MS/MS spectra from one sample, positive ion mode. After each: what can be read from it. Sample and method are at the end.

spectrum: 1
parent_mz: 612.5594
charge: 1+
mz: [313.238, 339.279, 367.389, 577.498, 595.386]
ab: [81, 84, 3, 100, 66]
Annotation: Ion formula probably C37H74NO5+. Eluted at 23.4 min.

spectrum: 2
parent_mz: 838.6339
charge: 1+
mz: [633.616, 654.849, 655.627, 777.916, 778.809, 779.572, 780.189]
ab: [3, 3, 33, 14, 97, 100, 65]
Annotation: Ion formula probably C46H90NNaO8P+. Much of the strong signal is not assigned to this ion. Eluted at 23.5 min.

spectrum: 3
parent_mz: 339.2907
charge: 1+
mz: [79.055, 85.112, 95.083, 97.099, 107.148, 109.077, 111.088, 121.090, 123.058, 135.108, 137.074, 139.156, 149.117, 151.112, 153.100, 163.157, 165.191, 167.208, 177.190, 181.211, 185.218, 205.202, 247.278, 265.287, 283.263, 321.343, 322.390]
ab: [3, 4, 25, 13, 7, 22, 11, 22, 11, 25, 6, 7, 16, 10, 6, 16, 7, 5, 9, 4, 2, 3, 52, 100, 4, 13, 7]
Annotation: The ion is C21H39O3+. This scan alone may not settle the call. Much of the strong signal is not assigned to this ion. Eluted at 23.5 min.

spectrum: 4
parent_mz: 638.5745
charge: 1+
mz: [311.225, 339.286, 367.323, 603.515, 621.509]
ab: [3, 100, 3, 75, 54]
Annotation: Ion formula probably C39H76NO5+. Much of the strong signal is not assigned to this ion. Eluted at 23.5 min.

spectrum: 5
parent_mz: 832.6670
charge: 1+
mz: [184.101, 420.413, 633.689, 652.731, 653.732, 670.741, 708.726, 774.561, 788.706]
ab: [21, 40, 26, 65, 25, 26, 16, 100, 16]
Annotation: Ion formula probably C48H91NNaO8+. This ion alone may not settle the call. Eluted at 23.6 min.

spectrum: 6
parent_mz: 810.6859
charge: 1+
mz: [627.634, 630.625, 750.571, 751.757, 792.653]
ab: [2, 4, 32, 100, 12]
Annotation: Ion formula probably C48H92NO8+. Much of the strong signal is not assigned to this ion. Eluted at 23.6 min.

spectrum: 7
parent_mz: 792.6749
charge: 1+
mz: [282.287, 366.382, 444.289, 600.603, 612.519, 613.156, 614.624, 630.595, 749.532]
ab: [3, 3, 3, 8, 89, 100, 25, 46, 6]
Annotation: The ion is C48H90NO7+. This scan alone may not settle the call. Eluted at 23.7 min.

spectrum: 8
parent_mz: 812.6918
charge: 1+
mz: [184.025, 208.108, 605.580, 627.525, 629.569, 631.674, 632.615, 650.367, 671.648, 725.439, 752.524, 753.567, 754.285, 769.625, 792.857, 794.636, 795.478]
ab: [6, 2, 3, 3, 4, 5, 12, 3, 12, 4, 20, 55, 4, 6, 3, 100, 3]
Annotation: Ion formula probably C48H92NO8+. What was isolated is the M+2 isotope of that ion. Eluted at 23.7 min.

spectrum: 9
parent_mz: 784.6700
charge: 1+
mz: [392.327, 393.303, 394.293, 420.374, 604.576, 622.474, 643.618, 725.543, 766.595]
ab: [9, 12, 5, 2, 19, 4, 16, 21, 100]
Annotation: Ion formula probably C46H90NO8+. This scan alone may not settle the call. Much of the strong signal is not assigned to this ion. Eluted at 23.7 min.

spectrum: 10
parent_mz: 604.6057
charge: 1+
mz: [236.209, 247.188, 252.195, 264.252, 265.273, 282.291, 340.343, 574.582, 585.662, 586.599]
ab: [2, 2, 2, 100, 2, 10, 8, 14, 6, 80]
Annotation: The ion is C40H78NO2+. This scan alone may not settle the call. Much of the strong signal is not assigned to this ion. Eluted at 23.7 min.

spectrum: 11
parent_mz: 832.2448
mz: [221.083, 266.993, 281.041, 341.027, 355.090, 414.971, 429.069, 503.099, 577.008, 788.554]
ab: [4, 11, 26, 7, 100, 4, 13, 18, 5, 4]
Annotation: Likely siloxane background ion. This scan alone may not settle the call. Eluted at 23.8 min.

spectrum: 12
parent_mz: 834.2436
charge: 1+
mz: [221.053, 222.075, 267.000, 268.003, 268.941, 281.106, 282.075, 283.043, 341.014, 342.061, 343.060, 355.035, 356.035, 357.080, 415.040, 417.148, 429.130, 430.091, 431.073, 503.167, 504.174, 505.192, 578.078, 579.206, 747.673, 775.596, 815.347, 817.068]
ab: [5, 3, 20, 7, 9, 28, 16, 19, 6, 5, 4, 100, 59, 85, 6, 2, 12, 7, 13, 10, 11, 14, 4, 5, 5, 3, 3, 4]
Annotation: Likely siloxane background ion. This scan alone may not settle the call. Eluted at 23.8 min.

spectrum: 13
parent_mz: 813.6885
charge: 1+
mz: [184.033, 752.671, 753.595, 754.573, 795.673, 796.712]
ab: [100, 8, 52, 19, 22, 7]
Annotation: Likely the lipid SM 42:2;O2 (C47H93N2O6P, [M+H]+). This scan alone may not settle the call. Eluted at 23.8 min.
Peak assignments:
- 752.671: C46H91NO4P+ (loss of CH3NO2)

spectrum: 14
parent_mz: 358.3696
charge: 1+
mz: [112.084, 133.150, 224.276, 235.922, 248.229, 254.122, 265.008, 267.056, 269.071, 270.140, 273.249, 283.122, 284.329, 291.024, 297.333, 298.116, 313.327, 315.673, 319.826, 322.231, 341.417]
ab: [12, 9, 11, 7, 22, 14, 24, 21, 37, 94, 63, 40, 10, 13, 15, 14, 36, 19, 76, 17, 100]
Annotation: Ion formula probably C22H48NO2+. Eluted at 23.8 min.

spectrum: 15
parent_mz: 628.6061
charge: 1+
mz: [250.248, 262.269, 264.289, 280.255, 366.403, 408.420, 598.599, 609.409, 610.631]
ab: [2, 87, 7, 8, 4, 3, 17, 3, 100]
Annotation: The ion is C42H78NO2+. This scan alone may not settle the call. Much of the strong signal is not assigned to this ion. Eluted at 23.9 min.

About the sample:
Sample origin: Homo sapiens
Mass spectrometer: LTQ Orbitrap Velos
Time: 48 h
Treatment: viral protein NSP8 plasmid
Material: cells
Strain: HEK293T
Dataset: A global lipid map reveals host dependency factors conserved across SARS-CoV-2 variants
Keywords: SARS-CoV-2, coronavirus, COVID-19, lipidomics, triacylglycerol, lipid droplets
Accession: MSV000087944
